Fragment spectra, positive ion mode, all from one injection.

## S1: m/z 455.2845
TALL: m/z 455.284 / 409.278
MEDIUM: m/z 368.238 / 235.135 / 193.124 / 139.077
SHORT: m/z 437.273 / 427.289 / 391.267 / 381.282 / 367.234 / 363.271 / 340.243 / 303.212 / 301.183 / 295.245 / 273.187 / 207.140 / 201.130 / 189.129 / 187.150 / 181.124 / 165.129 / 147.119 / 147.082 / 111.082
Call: Tentative composition C28H39O5+. Observed at 11.8 min.
Peak formulas, by exact mass: 111.082 = C7H11O+; 139.077 = C8H11O2+; 147.082 = C10H11O+; 187.150 = C14H19+; 193.124 = C12H17O2+; 201.130 = C14H17O+; 207.140 = C13H19O2+; 235.135 = C14H19O3+; 301.183 = C19H25O3+; 363.271 = C26H35O+; 381.282 = C26H37O2+; 391.267 = C27H35O2+; 409.278 = C27H37O3+; 427.289 = C27H39O4+; 437.273 = C28H37O4+; 455.284 = C28H39O5+ precursor

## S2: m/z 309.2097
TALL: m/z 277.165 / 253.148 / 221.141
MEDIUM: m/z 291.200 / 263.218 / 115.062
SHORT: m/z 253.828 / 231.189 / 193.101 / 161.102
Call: Ion formula C18H29O4+; adduct and structure open. A better scan would help confirm this. Some main peaks are unassigned, so the spectrum may be mixed. Observed at 12.1 min.

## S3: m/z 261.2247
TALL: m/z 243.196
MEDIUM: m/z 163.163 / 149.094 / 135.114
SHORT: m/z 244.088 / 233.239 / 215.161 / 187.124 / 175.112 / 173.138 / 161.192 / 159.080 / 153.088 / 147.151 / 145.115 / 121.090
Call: Ion formula C18H29O+; adduct and structure open. A better scan would help confirm this. Some main peaks are unassigned, so the spectrum may be mixed. Observed at 12.1 min.

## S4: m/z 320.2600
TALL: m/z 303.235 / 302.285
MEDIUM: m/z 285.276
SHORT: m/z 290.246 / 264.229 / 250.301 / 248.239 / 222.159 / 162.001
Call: Likely formula C20H30O2 ([M+NH4]+, ion C20H34NO2+). Observed at 12.1 min.
Peak formulas, by exact mass: 248.239 = C17H30N+; 303.235 = C20H31O2+

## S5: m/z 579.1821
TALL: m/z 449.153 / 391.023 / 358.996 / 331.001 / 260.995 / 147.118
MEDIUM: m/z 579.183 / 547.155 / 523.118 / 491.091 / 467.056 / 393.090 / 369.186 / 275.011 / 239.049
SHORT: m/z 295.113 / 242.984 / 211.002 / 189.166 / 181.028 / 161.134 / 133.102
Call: Precursor loses CH4O to 547.155, C4H8 to 523.118. No confident formula. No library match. Observed at 12.2 min.

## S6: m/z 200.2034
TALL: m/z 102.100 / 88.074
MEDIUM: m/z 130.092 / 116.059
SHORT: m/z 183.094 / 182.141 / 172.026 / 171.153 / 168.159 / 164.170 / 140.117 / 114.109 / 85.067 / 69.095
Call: Tentative composition C12H26NO+. A better scan would help confirm this. Some main peaks are unassigned, so the spectrum may be mixed. Observed at 12.2 min.

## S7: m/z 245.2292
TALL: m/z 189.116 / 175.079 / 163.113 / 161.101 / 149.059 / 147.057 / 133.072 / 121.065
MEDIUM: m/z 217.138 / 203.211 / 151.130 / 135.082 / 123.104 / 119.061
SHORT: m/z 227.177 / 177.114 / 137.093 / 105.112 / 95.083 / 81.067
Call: Tentative composition C18H29+. A better scan would help confirm this. Some main peaks are unassigned, so the spectrum may be mixed. Observed at 12.3 min.

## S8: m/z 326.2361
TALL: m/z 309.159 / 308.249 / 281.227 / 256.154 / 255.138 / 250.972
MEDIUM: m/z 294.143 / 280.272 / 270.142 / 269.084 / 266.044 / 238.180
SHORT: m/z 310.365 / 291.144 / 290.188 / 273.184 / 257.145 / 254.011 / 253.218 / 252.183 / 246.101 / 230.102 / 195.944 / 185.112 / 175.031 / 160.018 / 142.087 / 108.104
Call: Tentative composition C18H32NO4+. A better scan would help confirm this. Some main peaks are unassigned, so the spectrum may be mixed. Observed at 12.3 min.

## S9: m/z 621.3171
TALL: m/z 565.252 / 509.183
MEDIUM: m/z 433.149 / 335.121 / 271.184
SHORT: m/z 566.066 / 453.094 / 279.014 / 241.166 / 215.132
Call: Likely formula C33H50O7P2 ([M+H]+, ion C33H51O7P2+). A better scan would help confirm this. Observed at 12.3 min.
Chance of each structure for C33H50O7P2 [M+H]+: CC(C)(C)c1ccc(OP2OCC3(CO2)COP(=O)(Oc2ccc(C(C)(C)C)cc2C(C)(C)C)OC3)c(C(C)(C)C)c1: 0.29; CC(C)(C)c1ccc(OP2(=O)OCC3(CO2)COP(=O)(c2ccc(C(C)(C)C)cc2C(C)(C)C)OC3)c(C(C)(C)C)c1 (in silico): 0.03; other: 0.68
Peak formulas, by exact mass: 215.132 = C11H19O4+; 565.252 = C29H43O7P2+

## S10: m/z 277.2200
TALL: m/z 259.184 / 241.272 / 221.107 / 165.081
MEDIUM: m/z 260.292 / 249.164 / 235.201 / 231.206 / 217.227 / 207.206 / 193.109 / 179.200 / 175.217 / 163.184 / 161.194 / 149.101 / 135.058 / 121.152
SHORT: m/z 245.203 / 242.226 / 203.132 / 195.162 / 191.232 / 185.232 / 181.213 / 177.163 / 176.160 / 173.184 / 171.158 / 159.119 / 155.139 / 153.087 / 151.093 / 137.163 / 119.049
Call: Tentative composition C18H29O2+. A better scan would help confirm this. Some main peaks are unassigned, so the spectrum may be mixed. Observed at 12.4 min.

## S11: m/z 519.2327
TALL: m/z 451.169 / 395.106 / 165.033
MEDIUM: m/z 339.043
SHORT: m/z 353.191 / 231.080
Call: Tentative composition C24H41O8P2+. Observed at 12.4 min.
Chance of each structure for C24H40O8P2 [M+H]+: CC1(C)COP(=O)(Oc2cc(C(C)(C)C)c(OP3(=O)OCC(C)(C)CO3)cc2C(C)(C)C)OC1 (in silico): 0.15; other: 0.85
Peak formulas, by exact mass: 165.033 = C5H10O4P+; 339.043 = C11H17O8P2+; 395.106 = C15H25O8P2+; 451.169 = C19H33O8P2+

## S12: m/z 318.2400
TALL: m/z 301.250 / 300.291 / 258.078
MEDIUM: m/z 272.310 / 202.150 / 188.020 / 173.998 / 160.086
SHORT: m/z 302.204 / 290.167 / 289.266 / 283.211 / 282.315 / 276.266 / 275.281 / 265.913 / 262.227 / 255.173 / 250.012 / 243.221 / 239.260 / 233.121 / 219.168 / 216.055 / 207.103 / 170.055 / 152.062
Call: Tentative composition C18H33NNaO2+. This ion alone may not settle the call. Observed at 12.5 min.

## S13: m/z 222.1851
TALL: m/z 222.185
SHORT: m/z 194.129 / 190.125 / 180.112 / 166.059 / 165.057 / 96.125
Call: Tentative composition C12H25NNaO+. This ion alone may not settle the call. Observed at 12.6 min.

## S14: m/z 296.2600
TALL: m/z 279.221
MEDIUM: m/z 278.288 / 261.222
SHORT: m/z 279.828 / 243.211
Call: Ion formula C18H34NO2+; adduct and structure open. A better scan would help confirm this. Observed at 12.6 min.

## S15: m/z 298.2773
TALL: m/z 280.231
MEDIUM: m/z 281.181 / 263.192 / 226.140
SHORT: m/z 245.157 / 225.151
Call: Tentative composition C18H36NO2+. Some main peaks are unassigned, so the spectrum may be mixed. Observed at 12.7 min.

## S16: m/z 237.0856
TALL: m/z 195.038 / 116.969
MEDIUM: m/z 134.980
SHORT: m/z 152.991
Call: Likely calcium adduct ion: CaC8H21O3S+. Observed at 12.7 min.

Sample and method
Organism or sample type: Mus musculus
Acquired on: LTQ Orbitrap Velos
Preparation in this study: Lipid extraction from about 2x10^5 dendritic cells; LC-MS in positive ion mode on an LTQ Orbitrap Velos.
Time: 12 h
Material: dendritic cells
Method: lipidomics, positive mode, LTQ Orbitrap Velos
Treatment: West Nile virus wild type (WNV-NY)
Data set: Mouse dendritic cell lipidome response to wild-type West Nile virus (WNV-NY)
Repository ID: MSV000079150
